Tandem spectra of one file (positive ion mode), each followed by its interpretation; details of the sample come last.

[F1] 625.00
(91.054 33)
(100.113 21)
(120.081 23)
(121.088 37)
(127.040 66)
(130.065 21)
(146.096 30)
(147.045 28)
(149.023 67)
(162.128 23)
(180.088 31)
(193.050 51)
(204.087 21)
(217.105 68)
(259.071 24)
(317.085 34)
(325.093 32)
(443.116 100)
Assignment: Reads as inorganic or metal-containing ion. This scan alone may not settle the call. Confidence 0.78. RT 146 s.

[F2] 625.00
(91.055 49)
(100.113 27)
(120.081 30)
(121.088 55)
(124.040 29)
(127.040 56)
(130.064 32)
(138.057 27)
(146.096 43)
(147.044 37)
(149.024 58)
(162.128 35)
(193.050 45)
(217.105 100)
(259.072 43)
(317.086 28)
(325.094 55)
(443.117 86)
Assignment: Reads as inorganic or metal-containing ion. This scan alone may not settle the call. Confidence 0.78. RT 146 s.

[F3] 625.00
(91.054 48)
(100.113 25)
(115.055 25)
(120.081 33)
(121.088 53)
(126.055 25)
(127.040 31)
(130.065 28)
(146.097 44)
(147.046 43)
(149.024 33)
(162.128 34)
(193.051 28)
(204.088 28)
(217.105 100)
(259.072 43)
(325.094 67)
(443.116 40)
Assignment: Reads as inorganic or metal-containing ion. This scan alone may not settle the call. Confidence 0.78. RT 146 s.

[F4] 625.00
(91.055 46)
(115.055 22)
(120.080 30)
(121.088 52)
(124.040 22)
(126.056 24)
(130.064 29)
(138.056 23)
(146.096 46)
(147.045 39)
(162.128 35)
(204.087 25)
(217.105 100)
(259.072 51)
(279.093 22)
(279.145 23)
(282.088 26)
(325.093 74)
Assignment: Reads as inorganic or metal-containing ion. This scan alone may not settle the call. Confidence 0.78. RT 146 s.

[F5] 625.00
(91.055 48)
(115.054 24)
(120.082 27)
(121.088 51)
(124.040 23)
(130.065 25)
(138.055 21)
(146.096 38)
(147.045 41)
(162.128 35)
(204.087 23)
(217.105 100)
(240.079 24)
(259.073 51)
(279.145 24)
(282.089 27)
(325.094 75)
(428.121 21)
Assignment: Reads as inorganic or metal-containing ion. This scan alone may not settle the call. Confidence 0.78. RT 147 s.

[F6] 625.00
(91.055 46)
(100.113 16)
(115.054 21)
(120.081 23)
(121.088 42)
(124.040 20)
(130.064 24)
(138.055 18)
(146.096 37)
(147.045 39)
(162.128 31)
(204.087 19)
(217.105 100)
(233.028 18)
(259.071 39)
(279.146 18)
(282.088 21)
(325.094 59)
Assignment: Reads as inorganic or metal-containing ion. This scan alone may not settle the call. Confidence 0.78. RT 147 s.

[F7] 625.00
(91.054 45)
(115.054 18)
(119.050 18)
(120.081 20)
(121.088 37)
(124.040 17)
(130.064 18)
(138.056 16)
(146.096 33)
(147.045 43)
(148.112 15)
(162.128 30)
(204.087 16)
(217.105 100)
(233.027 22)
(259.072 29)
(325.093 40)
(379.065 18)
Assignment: Reads as inorganic or metal-containing ion. This scan alone may not settle the call. Confidence 0.78. RT 147 s.

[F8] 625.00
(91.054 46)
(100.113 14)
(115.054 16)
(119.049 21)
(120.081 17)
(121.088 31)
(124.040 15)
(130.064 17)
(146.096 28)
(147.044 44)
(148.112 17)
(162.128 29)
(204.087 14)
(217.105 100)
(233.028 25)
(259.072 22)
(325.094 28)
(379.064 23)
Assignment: Reads as inorganic or metal-containing ion. This scan alone may not settle the call. Confidence 0.78. RT 147 s.

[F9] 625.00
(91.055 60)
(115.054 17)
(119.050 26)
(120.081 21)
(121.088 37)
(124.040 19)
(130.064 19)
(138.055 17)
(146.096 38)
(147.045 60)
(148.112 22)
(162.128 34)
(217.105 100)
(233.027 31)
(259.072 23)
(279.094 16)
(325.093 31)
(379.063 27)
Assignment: Reads as inorganic or metal-containing ion. This scan alone may not settle the call. Confidence 0.78. RT 148 s.

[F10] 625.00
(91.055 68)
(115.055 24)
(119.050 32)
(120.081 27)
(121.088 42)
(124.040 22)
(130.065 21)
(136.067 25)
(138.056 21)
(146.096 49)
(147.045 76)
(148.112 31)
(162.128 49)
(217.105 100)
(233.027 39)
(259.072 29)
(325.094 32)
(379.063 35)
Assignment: Reads as inorganic or metal-containing ion. This scan alone may not settle the call. Confidence 0.78. RT 148 s.

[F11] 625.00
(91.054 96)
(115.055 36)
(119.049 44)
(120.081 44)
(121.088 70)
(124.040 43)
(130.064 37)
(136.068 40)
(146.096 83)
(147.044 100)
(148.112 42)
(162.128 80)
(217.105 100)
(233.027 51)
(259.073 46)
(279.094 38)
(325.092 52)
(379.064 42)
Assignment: Reads as inorganic or metal-containing ion. This scan alone may not settle the call. Confidence 0.78. RT 148 s.

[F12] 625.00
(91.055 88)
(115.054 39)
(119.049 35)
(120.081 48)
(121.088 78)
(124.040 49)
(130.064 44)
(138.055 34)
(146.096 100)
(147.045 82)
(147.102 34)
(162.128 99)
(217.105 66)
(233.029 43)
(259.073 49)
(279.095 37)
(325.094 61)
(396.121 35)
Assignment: Reads as inorganic or metal-containing ion. This scan alone may not settle the call. Confidence 0.78. RT 148 s.

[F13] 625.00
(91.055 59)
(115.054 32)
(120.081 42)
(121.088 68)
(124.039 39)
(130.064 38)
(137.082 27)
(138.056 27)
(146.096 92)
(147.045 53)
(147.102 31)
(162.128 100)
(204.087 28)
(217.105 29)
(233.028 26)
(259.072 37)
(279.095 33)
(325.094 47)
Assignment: Reads as inorganic or metal-containing ion. This scan alone may not settle the call. Confidence 0.78. RT 149 s.

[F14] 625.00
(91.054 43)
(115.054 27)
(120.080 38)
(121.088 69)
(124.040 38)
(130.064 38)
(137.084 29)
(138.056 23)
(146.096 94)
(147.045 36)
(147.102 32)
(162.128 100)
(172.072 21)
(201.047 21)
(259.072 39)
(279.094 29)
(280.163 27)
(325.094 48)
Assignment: Reads as inorganic or metal-containing ion. This scan alone may not settle the call. Confidence 0.78. RT 149 s.

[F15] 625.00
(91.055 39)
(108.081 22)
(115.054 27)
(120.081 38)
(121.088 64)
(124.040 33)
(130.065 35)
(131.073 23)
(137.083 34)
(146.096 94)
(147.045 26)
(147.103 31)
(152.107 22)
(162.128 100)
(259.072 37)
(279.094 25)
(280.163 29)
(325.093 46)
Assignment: Reads as inorganic or metal-containing ion. This scan alone may not settle the call. Confidence 0.78. RT 149 s.

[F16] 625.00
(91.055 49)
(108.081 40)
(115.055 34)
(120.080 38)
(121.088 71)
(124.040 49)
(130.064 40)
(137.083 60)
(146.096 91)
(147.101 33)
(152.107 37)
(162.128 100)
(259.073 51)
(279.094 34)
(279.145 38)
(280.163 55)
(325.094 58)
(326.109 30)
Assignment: Reads as inorganic or metal-containing ion. This scan alone may not settle the call. Confidence 0.78. RT 150 s.

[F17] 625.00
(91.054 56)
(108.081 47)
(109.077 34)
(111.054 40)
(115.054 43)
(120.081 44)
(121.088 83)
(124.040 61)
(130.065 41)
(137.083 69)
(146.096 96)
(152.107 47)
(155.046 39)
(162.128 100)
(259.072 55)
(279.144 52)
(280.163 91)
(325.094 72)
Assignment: Reads as inorganic or metal-containing ion. This scan alone may not settle the call. Confidence 0.78. RT 150 s.

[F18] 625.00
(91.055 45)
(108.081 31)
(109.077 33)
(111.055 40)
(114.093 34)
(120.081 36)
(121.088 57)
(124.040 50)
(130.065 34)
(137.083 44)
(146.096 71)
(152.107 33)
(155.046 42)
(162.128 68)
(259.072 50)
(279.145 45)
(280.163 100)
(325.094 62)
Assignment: Reads as inorganic or metal-containing ion. This scan alone may not settle the call. Confidence 0.78. RT 150 s.

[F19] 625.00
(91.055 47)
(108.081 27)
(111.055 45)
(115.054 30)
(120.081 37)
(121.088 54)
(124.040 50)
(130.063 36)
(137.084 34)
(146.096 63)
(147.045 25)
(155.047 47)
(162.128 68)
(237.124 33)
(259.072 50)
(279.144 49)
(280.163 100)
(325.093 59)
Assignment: Reads as inorganic or metal-containing ion. This scan alone may not settle the call. Confidence 0.78. RT 151 s.

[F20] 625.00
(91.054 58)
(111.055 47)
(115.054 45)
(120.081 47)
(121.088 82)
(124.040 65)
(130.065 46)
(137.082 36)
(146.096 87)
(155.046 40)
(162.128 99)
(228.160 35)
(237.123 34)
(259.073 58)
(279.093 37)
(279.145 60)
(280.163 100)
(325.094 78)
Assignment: Reads as inorganic or metal-containing ion. This scan alone may not settle the call. Confidence 0.78. RT 151 s.

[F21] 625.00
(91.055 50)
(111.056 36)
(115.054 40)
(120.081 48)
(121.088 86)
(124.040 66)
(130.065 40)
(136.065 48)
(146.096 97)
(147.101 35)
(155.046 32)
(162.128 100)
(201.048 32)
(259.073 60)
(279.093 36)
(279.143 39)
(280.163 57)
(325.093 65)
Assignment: Reads as inorganic or metal-containing ion. This scan alone may not settle the call. Confidence 0.78. RT 151 s.

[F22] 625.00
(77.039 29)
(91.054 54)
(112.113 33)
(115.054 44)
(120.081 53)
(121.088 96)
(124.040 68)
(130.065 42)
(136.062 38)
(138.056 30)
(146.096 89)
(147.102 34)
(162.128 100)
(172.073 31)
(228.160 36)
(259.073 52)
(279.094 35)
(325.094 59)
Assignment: Reads as inorganic or metal-containing ion. This scan alone may not settle the call. Confidence 0.78. RT 151 s.

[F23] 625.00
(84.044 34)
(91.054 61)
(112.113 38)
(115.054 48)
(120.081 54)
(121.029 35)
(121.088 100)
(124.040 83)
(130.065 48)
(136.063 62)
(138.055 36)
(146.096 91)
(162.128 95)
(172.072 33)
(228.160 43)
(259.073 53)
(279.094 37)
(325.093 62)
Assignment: Reads as inorganic or metal-containing ion. This scan alone may not settle the call. Confidence 0.78. RT 152 s.

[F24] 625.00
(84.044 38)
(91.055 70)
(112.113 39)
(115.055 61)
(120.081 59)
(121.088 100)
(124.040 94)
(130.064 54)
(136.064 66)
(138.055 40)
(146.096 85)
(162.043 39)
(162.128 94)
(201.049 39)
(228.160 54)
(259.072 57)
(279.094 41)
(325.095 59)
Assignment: Reads as inorganic or metal-containing ion. This scan alone may not settle the call. Confidence 0.78. RT 152 s.

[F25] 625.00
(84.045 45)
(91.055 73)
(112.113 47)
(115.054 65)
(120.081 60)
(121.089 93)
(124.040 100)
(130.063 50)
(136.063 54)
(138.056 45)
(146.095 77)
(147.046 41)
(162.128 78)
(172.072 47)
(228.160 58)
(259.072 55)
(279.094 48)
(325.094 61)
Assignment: Reads as inorganic or metal-containing ion. This scan alone may not settle the call. Confidence 0.78. RT 152 s.

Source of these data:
Source given for the study: cover crops
Run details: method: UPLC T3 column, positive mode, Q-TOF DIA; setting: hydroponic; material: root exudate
Title: CoverCrop RootExudates LCMS/MS DIA
MassIVE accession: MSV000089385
